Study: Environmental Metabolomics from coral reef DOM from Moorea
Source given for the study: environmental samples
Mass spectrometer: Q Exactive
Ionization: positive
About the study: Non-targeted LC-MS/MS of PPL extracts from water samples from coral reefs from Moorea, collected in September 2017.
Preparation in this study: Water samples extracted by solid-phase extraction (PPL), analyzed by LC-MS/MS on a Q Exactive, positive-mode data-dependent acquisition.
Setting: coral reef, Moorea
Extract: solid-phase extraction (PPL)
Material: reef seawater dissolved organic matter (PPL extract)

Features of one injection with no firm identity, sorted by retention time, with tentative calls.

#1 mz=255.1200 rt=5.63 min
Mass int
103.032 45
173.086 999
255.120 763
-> Tentative composition C11H20NaO5+. This scan alone may not settle the call.

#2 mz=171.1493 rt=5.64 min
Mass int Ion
83.086 126 C6H11+
89.071 753 C3H9N2O+
97.065 32 C6H9O+
111.044 46
171.149 999 C9H19N2O+ precursor
-> Likely formula C9H18N2O ([M+H]+, ion C9H19N2O+). (p = 0.89).
Structure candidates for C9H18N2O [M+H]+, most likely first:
- 3-Cyclohexyl-1,1-dimethylurea, CN(C)C(=O)NC1CCCCC1 0.14
- 1-Cyclohexyl-3-ethylurea, CCNC(=O)NC1CCCCC1 0.05
- not listed 0.81

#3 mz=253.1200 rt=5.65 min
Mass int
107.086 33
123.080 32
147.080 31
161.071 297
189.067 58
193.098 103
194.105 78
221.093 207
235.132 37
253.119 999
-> Neutral losses: CH4O to 221.093, C2H4O2 to 193.098. Small ions: 123.080 C8H11O+, 107.086 C8H11+.

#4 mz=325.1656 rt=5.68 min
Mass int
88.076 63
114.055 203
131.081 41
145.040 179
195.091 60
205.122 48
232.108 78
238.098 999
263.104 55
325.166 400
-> Probably not a sample metabolite as such: calcium adduct ion, CaC12H28N3O3Na+. (p = 0.56)

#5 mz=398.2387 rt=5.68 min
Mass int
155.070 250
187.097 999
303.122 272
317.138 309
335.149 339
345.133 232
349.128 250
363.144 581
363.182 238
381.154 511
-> The ion is C17H36NO9+. This scan alone may not settle the call. Much of the strong signal is not assigned to this ion.

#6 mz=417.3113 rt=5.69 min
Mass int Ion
89.060 140
95.086 125 C7H11+
117.055 207 C5H9O3+
135.081 130 C9H11O+
196.133 184 C11H18NO2+
354.164 126
368.139 130
382.157 164
385.135 130
417.310 999 C25H41N2O3+ precursor
-> Tentative composition C25H41N2O3+. (p = 0.57)

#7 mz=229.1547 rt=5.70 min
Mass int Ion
109.101 44 C8H13+
142.159 43 C9H20N+
179.118 167 C10H15N2O+
197.129 999 C10H17N2O2+
213.168 55
229.155 188 C11H21N2O3+ precursor
-> Tentatively Desthiobiotin methyl ester, COC(=O)CCCCCC1NC(=O)NC1C or a related isomer (C11H20N2O3, [M+H]+). (p = 0.50).
Structure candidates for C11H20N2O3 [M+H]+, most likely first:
- Desthiobiotin methyl ester, COC(=O)CCCCCC1NC(=O)NC1C 0.27
- not listed 0.73

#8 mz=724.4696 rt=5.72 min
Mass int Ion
81.070 76 C6H9+
87.044 171 C4H7O2+
89.060 999 C4H9O2+
99.080 179 C6H11O+
131.070 49 C6H11O3+
133.086 729 C6H13O3+
143.107 79 C8H15O2+
177.112 182 C8H17O4+
187.133 45 C10H19O3+
707.442 61 C32H67O16+
-> Tentative composition C32H70NO16+. (p = 0.59).
Structure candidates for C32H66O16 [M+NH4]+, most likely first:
- OCCOCCOCCOCCOCCOCCOCCOCCCCOCCOCCOCCOCCOCCOCCOCCO (in silico) 0.11
- CCOCCOCCOCCOCCOCCOCCOCCOCCOCCOCCOCCOCCOCCOCCOCCO 0.04
- not listed 0.85

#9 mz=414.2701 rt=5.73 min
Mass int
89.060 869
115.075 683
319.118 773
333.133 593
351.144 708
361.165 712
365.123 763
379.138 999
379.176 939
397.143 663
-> Likely formula C18H36O9 ([M+NH4]+, ion C18H40NO9+). Much of the strong signal is not assigned to this ion.

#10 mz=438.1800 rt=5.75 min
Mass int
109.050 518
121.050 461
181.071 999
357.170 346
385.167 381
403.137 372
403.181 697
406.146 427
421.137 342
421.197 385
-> Small ions: 121.050 C4H9O4+, 109.050 C3H9O4+.

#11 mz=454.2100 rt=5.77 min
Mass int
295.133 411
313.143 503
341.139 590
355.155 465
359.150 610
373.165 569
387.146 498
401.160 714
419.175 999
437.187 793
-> Likely formula C22H28O9 ([M+NH4]+, ion C22H32NO9+).

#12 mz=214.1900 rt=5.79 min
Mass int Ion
81.070 100 C6H9+
83.086 62 C6H11+
100.039 294
100.112 53 C6H14N+
115.039 173
140.143 240 C9H18N+
141.001 46
182.118 515
182.165 999 C10H20N3+
214.192 155 C11H24N3O+ precursor
-> Likely formula C11H23N3O ([M+H]+, ion C11H24N3O+). (p = 0.71)

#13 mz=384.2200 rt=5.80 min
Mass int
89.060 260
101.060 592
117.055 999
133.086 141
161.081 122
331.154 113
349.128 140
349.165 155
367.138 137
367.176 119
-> Small ions: 133.086 C6H13O3+, 117.055 C5H9O3+, 101.060 C5H9O2+, 89.060 C4H9O2+. Often a marker: 89.060 (polyethylene glycol unit); isomers are possible. Candidate ion formulas, none certain: C20H34NO4S+ 0.40.

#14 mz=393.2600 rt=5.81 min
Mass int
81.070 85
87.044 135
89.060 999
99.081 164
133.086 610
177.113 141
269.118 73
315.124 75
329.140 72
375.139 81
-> Small ions: 133.086 C6H13O3+, 99.081 C6H11O+, 89.060 C4H9O2+, 87.044 C4H7O2+, 81.070 C6H9+. Often a marker: 133.086 (polyethylene glycol unit), 89.060 (polyethylene glycol unit); isomers are possible. Candidate ion formulas, none certain: C18H37N2O7+ 0.15.

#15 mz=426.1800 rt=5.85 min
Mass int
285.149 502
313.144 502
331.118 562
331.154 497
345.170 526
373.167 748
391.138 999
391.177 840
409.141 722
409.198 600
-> Not annotated.

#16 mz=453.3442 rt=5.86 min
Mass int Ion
100.112 797 C6H14N+
182.154 500 C11H20NO+
209.165 386 C12H21N2O+
210.149 999 C12H20NO2+
227.176 236 C12H23N2O2+
276.727 257
343.307 304 C18H39N4O2+
389.813 336
444.339 249
453.343 503 C24H45N4O4+ precursor
-> Tentative composition C24H45N4O4+. (p = 0.57)

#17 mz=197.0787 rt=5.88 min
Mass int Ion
81.070 61 C6H9+
109.065 80 C7H9O+
123.081 91 C8H11O+
125.060 72 C7H9O2+
135.117 57
137.060 401 C8H9O2+
137.096 104
165.091 92
179.107 169
197.079 999 C8H14NaO4+ precursor
-> Tentative composition C8H14NaO4+. This scan alone may not settle the call. (p = 0.86)

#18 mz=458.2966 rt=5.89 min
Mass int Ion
89.060 999 C4H9O2+
115.075 783 C6H11O2+
127.075 475 C7H11O2+
133.086 799 C6H13O3+
345.134 241
363.144 245
391.139 231
409.149 242
409.239 224
423.164 323
-> Tentative composition C20H44NO10+. This scan alone may not settle the call. (p = 0.80)

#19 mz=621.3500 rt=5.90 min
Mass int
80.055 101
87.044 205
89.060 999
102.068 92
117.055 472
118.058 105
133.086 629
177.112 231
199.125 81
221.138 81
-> Small ions: 133.086 C6H13O3+, 117.055 C5H9O3+, 89.060 C4H9O2+, 87.044 C4H7O2+. Often a marker: 133.086 (polyethylene glycol unit), 89.060 (polyethylene glycol unit); isomers are possible.

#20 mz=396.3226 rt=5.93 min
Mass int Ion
100.112 323 C6H14N+
114.091 141 C6H12NO+
126.022 341
196.170 112 C12H22NO+
213.196 155 C12H25N2O+
265.228 103 C16H29N2O+
361.165 130
378.312 855 C22H40N3O2+
379.176 104
396.322 999 C22H42N3O3+ precursor
-> Likely formula C22H41N3O3 ([M+H]+, ion C22H42N3O3+). (p = 0.82)

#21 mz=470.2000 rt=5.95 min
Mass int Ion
99.044 999 C5H7O2+
329.139 367 C19H21O5+
357.133 460 C20H21O6+
375.144 535 C20H23O7+
389.160 514 C21H25O7+
403.136 443
417.144 346
421.150 538 C21H25O9+
435.162 788
453.177 408 C22H29O10+
-> Likely formula C22H28O10 ([M+NH4]+, ion C22H32NO10+). (p = 0.86)

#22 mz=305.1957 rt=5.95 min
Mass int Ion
95.049 207 C6H7O+
107.049 205 C7H7O+
123.044 421 C7H7O2+
177.127 205 C12H17O+
191.143 999 C13H19O+
195.138 215 C12H19O2+
219.138 514 C14H19O2+
237.149 369 C14H21O3+
251.164 850 C15H23O3+
257.059 522
-> Likely formula C15H28O6 ([M+H]+, ion C15H29O6+). This scan alone may not settle the call. (p = 0.89)

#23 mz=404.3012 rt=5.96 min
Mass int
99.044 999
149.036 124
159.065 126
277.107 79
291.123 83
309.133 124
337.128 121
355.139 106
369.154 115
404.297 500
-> Small ions: 159.065 C7H11O4+, 99.044 C5H7O2+.

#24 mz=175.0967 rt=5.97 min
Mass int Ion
83.049 180 C5H7O+
97.065 133 C6H9O+
111.044 879 C6H7O2+
115.075 999 C6H11O2+ (*CCCCC(=O)OC)
129.055 566 C6H9O3+
143.070 290 C7H11O3+
161.081 260 C7H13O4+
-> [M+H]+ of C8H14O4, probably Dimethyl adipate, COC(=O)CCCCC(=O)OC. Class: Fatty Acyls. (p = 0.75).
Structure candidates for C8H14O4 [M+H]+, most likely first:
- Dimethyl adipate, COC(=O)CCCCC(=O)OC 0.75
- not listed 0.25

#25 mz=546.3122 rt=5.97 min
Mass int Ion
87.044 285 C4H7O2+
89.060 249 C4H9O2+
95.049 152 C6H7O+
99.044 271 C5H7O2+
109.065 186 C7H9O+
117.055 999 C5H9O3+
131.070 154 C6H11O3+
133.086 168 C6H13O3+
447.346 159
479.152 155
-> Tentative composition C23H48NO13+. (p = 0.57)

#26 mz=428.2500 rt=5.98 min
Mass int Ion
89.060 130 C4H9O2+
101.060 470 C5H9O2+
117.055 999 C5H9O3+
161.081 119 C7H13O4+
315.123 83
333.134 114
361.129 91
379.139 111
393.155 156
411.163 85
-> Tentative composition C18H38NO10+. This scan alone may not settle the call. (p = 0.71)

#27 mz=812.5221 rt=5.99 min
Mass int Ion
86.097 54
87.044 178 C4H7O2+
89.060 999 C4H9O2+
99.081 129 C6H11O+
133.086 793 C6H13O3+
177.112 205 C8H17O4+
447.350 66
-> Likely formula C36H74O18 ([M+NH4]+, ion C36H78NO18+). (p = 0.90).
Structure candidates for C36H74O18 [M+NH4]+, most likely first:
- CCC(COCCOCCOCCOCCOCCO)(COCCOCCOCCOCCOCCO)COCCOCCOCCOCCOCCO 0.30
- CCC(COCCOCCOCCOCCO)(COCCOCCOCCOCCO)COCCOCCOCCOCCOCCOCCOCCO (in silico) 0.05
- CCC(CO)(COCCOCCOCCOCCOCCOCCOCCO)COCCOCCOCCOCCOCCOCCOCCOCCO (in silico) 0.04
- not listed 0.61

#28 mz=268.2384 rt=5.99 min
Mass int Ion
155.070 51
196.170 999 C12H22NO+
237.053 51
239.212 381 C14H27N2O+
268.238 189 C15H30N3O+ precursor
-> Tentative composition C15H30N3O+. This ion alone may not settle the call. (p = 0.67)

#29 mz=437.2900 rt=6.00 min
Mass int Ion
81.070 95 C6H9+
87.044 172 C4H7O2+
89.060 999
99.081 152 C6H11O+
133.086 611
177.112 168
253.122 74
359.150 76
405.159 116
419.170 80
-> Tentative composition C25H41O6+. (p = 0.66)

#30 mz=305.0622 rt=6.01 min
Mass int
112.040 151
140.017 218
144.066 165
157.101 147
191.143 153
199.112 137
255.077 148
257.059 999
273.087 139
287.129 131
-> Tentative composition C11H17N2O4S2+. This scan alone may not settle the call.
